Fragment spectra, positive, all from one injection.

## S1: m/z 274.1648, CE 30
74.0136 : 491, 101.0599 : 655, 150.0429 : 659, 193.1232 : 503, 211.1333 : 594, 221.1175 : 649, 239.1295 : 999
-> Tentative composition C13H24NO5+. A better scan would help confirm this. Observed at 12.9 min.

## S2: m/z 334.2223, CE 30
97.0648 : 999 <C6H9O+>, 101.0596 : 275 <C5H9O2+>, 115.0757 : 327 <C6H11O2+>, 161.9182 : 264, 164.1500 : 271, 169.0865 : 316 <C9H13O3+>, 303.2415 : 293
-> Tentative composition C16H32NO6+. The spectrum may be mixed. Observed at 12.9 min.

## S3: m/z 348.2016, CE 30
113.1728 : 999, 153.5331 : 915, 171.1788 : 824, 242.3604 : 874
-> Tentative composition C16H30NO7+. Another ion of the same compound would help confirm this. Much of the strong signal is not assigned to this ion. Observed at 12.9 min.

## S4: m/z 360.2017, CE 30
88.1121 : 999 <C5H14N+>, 187.7581 : 557, 291.3642 : 437
-> Tentative composition C17H30NO7+. Another ion of the same compound would help confirm this. The spectrum may be mixed. Observed at 12.9 min.

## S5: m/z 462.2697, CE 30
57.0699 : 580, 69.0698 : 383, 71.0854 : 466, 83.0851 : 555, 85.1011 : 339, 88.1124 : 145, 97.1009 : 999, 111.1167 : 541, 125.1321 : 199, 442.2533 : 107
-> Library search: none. Candidate ion formulas, none certain: C22H40NO9+ (score 0.88, explains 77%). If C22H40NO9+: fragments: 125.1321 C9H17+, 111.1167 C8H15+, 97.1009 C7H13+, 85.1011 C6H13+, 83.0851 C6H11+, 71.0854 C5H11+, 69.0698 C5H9+, 57.0699 C4H9+. The spectrum may be mixed. Observed at 12.9 min.

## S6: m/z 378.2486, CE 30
97.0646 : 999 <C6H9O+>, 99.0440 : 765 <C5H7O2+>, 142.8709 : 657, 240.7444 : 717
-> Tentative composition C18H36NO7+. The spectrum may be mixed. Observed at 12.9 min.

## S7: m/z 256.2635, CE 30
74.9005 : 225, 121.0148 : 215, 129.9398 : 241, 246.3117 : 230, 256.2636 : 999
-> Tentative composition C16H34NO+. The spectrum may be mixed. Observed at 12.9 min.

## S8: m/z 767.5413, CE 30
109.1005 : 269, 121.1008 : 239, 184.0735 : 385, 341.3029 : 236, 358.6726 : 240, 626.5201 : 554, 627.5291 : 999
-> The ion is C43H77NO8P+. The selected precursor is its M+1 isotope peak. Observed at 13.0 min.

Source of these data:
Organism or sample type: Caenorhabditis elegans
MS platform: Thermo Orbitrap ID-X Tribrid
Study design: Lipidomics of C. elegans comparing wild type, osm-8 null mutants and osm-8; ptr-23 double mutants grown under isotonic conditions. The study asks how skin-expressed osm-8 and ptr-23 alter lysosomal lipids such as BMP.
This injection: material: whole worms (day 1 adults); method: positive mode lipidomics, C18; genotype: wild type; time: day 1 adult; medium: NGM plates with OP50, 51 mM NaCl
Project: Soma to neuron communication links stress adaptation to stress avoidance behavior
